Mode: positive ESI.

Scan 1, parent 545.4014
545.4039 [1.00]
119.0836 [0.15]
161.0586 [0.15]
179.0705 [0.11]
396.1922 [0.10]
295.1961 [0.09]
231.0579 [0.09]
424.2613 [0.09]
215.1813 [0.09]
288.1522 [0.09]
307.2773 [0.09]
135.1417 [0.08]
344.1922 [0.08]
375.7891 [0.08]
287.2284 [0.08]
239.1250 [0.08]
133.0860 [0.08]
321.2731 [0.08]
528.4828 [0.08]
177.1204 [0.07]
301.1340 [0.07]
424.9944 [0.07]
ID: Ion formula probably C28H58NaO8+. Another ion of the same compound would help confirm this. Observed at 7.5 min.

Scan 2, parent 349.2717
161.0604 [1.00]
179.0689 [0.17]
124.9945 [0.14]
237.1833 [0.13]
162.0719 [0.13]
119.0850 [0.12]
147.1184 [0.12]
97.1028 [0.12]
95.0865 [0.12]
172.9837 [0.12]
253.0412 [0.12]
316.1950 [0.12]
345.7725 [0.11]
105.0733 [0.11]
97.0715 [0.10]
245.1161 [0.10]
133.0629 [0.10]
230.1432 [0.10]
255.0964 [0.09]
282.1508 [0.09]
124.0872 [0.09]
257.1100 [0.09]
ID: Ion formula probably C20H38NaO3+. Another ion of the same compound would help confirm this. Observed at 7.7 min.

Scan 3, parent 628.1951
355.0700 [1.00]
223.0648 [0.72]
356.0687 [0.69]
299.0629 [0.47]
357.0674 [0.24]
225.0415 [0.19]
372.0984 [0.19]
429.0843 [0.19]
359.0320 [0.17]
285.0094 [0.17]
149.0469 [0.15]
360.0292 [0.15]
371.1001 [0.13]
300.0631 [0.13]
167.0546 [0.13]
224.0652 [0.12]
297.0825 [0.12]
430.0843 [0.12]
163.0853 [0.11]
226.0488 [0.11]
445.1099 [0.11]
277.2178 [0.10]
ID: Likely siloxane background ion. Observed at 8.8 min.

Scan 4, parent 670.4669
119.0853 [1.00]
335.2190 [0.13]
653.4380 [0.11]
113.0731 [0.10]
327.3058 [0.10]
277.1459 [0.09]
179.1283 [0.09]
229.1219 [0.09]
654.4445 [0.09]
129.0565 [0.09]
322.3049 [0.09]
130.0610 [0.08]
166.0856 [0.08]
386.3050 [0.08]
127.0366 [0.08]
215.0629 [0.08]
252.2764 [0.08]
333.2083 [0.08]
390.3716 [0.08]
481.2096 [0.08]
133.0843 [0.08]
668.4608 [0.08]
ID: Ion formula probably C40H64NO7+. Observed at 9.8 min.
Peak formulas, by exact mass: m/z 653.4380 C40H61O7+ (NH3 lost); m/z 390.3716 C26H48NO+; m/z 386.3050 C25H40NO2+; m/z 327.3058 C24H39+; m/z 229.1219 C15H17O2+; m/z 179.1283 C8H19O4+; m/z 166.0856 C9H12NO2+; m/z 119.0853 C9H11+

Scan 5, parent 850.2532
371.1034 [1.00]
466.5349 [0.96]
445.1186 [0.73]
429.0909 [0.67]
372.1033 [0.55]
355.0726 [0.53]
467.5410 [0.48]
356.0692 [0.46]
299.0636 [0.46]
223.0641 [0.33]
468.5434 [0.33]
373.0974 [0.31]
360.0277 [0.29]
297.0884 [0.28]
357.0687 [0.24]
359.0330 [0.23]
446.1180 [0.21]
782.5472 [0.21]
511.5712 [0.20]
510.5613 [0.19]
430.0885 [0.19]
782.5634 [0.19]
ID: Likely siloxane background ion. This scan alone may not settle the call. Observed at 10.3 min.

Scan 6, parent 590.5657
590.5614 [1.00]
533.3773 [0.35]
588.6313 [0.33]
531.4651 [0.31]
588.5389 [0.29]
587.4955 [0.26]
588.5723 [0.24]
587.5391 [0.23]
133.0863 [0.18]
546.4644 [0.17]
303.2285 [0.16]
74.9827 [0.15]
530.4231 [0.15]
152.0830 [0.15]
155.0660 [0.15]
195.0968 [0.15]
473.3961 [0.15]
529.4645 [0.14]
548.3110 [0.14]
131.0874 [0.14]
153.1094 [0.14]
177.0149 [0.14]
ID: Ion formula probably C37H77KNO+. Another ion of the same compound would help confirm this. Some main peaks are unassigned, so the spectrum may be mixed. Observed at 10.7 min.

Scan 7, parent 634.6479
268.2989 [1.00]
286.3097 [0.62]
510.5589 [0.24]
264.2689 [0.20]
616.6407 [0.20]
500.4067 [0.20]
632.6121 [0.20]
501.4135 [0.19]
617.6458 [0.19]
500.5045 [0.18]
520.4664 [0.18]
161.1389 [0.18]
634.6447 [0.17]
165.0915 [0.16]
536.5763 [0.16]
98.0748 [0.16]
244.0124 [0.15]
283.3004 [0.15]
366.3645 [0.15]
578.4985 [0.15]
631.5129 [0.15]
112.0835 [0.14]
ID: Ion formula probably C42H84NO2+. Observed at 10.8 min.

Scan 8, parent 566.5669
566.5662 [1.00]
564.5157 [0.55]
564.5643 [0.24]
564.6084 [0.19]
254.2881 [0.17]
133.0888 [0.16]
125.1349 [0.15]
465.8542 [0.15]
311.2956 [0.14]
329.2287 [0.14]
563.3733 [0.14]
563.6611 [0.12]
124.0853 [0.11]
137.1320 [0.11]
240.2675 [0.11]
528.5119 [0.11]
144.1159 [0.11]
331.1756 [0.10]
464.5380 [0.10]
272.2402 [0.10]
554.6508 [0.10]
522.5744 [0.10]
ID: Neutral losses: CO2 to 522.5744. Fragments with one fitting formula: 137.1320 C10H17+. Observed at 11.4 min.

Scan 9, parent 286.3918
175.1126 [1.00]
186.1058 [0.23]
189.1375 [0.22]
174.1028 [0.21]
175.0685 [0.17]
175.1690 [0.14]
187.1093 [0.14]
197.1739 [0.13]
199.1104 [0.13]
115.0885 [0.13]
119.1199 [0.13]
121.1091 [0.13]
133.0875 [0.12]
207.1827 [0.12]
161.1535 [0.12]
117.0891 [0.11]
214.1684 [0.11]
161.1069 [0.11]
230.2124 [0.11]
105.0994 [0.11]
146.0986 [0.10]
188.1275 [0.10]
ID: No annotation. Observed at 12.0 min.

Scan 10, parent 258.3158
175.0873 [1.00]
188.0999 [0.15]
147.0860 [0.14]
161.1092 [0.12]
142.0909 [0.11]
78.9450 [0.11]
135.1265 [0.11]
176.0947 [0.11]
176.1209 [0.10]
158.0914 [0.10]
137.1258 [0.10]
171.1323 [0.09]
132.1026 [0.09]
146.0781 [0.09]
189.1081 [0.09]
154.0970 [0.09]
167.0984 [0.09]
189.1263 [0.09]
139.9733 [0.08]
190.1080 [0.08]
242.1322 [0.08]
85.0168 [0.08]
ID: Unassigned. Observed at 12.0 min.

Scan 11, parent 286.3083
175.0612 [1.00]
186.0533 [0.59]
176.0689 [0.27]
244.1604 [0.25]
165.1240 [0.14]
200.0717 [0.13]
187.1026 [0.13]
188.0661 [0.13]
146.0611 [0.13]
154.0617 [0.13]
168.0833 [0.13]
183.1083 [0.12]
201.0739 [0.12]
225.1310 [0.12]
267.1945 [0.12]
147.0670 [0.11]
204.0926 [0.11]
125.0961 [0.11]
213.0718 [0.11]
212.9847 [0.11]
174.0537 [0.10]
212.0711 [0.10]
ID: Not annotated. Observed at 12.5 min.

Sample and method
Organism listed for the study: Pseudomonas aeruginosa group
Instrument: maXis
Setting: pH 5.5
Material: sputum culture in artificial CF medium
Health: cystic fibrosis
Study: WinCF pH Experiments
MassIVE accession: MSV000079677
